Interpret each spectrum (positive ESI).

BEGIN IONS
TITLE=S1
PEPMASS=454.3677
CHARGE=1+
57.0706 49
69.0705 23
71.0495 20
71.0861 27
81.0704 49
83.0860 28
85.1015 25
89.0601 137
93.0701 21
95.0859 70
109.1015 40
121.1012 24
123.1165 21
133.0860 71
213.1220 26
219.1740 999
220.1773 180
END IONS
Peaks explained: 219.1740 C15H23O+, 109.1015 C8H13+, 95.0859 C7H11+, 81.0704 C6H9+, 57.0706 C4H9+. Best ion formula, uncertain: C30H48NO2+. Eluted at 3312 s.

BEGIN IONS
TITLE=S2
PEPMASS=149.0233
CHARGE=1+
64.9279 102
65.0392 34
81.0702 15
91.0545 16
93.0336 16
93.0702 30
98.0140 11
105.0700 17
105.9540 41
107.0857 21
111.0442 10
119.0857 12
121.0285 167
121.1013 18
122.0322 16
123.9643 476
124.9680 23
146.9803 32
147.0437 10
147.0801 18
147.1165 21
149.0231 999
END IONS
Main product ions: 121.0285 C7H5O2+, 65.0392 C5H5+. Best ion formula, uncertain: C8H5O3+. Eluted at 3315 s.

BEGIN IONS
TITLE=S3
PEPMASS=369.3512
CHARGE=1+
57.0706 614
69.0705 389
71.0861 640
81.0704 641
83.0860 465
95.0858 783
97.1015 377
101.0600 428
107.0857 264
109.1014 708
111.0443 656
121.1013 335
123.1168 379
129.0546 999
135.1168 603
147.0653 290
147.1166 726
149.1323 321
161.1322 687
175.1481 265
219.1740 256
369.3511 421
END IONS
Peaks explained: 161.1322 C12H17+, 147.1166 C11H15+, 109.1014 C8H13+, 95.0858 C7H11+. The ion is C27H45+. Eluted at 3314 s.

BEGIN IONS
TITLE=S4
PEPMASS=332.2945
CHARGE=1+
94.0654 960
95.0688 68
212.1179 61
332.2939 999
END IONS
[M+H]+ of C22H37NO; a weak lead is N-phenylhexadecanamide, CCCCCCCCCCCCCCCC(=O)Nc1ccccc1 or something close to it. Eluted at 3314 s.
Possible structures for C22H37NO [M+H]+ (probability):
  N-phenylhexadecanamide, CCCCCCCCCCCCCCCC(=O)Nc1ccccc1, p=50%
  not listed, p=50%

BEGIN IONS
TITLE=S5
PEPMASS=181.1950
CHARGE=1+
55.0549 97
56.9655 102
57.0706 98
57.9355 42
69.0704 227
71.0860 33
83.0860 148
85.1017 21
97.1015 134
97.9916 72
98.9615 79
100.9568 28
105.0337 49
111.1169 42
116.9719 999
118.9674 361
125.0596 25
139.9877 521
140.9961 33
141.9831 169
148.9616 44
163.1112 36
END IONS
Fragments with one fitting formula: 97.1015 C7H13+, 83.0860 C6H11+. Eluted at 3312 s.

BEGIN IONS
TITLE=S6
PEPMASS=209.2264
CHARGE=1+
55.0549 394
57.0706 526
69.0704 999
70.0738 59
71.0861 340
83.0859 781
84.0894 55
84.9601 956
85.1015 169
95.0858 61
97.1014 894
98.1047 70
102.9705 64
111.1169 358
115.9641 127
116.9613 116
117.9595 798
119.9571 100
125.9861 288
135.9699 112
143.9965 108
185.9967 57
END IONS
Peaks explained: 97.1014 C7H13+, 83.0859 C6H11+, 69.0704 C5H9+, 57.0706 C4H9+. Best ion formula, uncertain: C15H29+. Eluted at 3315 s.

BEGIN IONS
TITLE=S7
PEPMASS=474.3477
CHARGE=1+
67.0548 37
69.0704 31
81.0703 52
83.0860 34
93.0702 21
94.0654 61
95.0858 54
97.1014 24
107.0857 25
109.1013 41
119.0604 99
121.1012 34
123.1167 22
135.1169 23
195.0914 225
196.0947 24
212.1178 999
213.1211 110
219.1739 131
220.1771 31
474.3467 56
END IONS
Fragments with one fitting formula: 119.0604 C7H7N2+, 95.0858 C7H11+, 94.0654 C6H8N+. Eluted at 3311 s.

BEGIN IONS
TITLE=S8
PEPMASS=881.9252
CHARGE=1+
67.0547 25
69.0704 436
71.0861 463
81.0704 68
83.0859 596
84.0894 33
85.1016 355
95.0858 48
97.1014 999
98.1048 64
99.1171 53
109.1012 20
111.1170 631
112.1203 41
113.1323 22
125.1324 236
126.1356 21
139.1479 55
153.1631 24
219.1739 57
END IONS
Fragments with one fitting formula: 111.1170 C8H15+, 97.1014 C7H13+, 83.0859 C6H11+. Eluted at 3310 s.

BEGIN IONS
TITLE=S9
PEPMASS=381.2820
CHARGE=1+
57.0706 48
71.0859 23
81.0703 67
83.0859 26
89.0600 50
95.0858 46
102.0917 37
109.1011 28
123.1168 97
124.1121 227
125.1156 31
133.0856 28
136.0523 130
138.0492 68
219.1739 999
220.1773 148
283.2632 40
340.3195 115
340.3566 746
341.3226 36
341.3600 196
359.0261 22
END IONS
Fragments with one fitting formula: 124.1121 C8H14N+, 123.1168 C9H15+, 81.0703 C6H9+. Eluted at 3314 s.

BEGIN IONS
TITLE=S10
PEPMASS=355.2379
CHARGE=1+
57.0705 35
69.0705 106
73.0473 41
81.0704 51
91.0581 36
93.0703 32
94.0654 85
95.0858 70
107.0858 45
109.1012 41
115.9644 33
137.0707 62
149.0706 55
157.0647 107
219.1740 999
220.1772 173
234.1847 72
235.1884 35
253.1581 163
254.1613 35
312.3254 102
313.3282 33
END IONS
Likely formula C22H30N2O2 ([M+H]+, ion C22H31N2O2+). Likely class: Benzene and substituted derivatives. A better scan would help confirm this. Eluted at 3316 s.
Possible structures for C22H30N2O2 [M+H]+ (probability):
  1-[(3,5-ditert-butyl-4-hydroxyphenyl)methyl]-3-phenylurea, CC(C)(C)c1cc(CNC(=O)Nc2ccccc2)cc(C(C)(C)C)c1O, p=26%
  not listed, p=74%

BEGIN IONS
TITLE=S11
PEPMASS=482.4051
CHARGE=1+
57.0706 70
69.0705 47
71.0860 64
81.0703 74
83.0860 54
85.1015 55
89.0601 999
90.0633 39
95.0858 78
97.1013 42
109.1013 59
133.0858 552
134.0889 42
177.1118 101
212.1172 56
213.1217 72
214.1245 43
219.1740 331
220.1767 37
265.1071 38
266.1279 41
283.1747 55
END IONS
Fragments: 219.1740 C15H23O+, 95.0858 C7H11+, 81.0703 C6H9+. Likely formula C25H52O7 ([M+NH4]+, ion C25H56NO7+). Likely class: Organooxygen compounds. Eluted at 3310 s.
Possible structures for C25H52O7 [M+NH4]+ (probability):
  CCCCCCCCCCCCCOCCOCCOCCOCCOCCOCCO, p=21%
  CCCCCCCCCCCC(C)OCCOCCOCCOCCOCCOCCO (in silico), p=12%
  CC(C)CCCCCCCCCCOCCOCCOCCOCCOCCOCCO, p=3%
  not listed, p=64%

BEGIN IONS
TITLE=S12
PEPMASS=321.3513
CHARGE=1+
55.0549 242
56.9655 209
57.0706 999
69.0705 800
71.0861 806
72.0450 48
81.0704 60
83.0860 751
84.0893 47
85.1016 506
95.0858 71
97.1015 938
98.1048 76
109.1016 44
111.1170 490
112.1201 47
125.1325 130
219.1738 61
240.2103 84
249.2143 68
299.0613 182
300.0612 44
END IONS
Fragment formulas: 97.1015 C7H13+, 85.1016 C6H13+, 83.0860 C6H11+, 71.0861 C5H11+, 69.0705 C5H9+, 57.0706 C4H9+. Best ion formula, uncertain: C23H45+. Eluted at 3314 s.

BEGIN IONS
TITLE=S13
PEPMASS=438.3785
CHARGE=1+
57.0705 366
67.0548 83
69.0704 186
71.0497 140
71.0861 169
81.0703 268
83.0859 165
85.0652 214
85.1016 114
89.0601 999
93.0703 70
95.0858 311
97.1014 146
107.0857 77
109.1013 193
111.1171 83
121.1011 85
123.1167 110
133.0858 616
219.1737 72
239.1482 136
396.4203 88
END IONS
Fragments with one fitting formula: 133.0858 C6H13O3+, 95.0858 C7H11+, 89.0601 C4H9O2+. Commonly read as 133.0858 (polyethylene glycol unit), 89.0601 (polyethylene glycol unit), though other structures fit. Eluted at 3311 s.

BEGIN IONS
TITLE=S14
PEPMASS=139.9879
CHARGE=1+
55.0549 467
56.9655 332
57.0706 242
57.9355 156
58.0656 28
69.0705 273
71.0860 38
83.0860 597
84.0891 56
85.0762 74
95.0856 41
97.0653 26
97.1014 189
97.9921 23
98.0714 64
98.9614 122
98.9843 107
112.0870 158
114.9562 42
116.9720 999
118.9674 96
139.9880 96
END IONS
Reads as inorganic or metal-containing ion. A better scan would help confirm this. Eluted at 3315 s.

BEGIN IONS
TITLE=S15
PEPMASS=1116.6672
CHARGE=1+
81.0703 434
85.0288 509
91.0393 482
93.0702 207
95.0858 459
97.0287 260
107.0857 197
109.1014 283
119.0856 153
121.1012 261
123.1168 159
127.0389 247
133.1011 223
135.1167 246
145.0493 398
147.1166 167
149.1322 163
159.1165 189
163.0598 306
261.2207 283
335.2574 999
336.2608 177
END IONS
Fragments with one fitting formula: 95.0858 C7H11+, 91.0393 C3H7O3+, 85.0288 C4H5O2+. Eluted at 3313 s.

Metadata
Sample origin: Nelumbo nucifera
Mass spectrometer: Q Exactive
Study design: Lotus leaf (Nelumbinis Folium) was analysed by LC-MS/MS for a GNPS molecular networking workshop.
Sample metadata: material: leaf; method: Q Exactive
Study: Workshop molecular network
Tags: Lotus leaf (Nelumbinis Folium), GNPS
Repository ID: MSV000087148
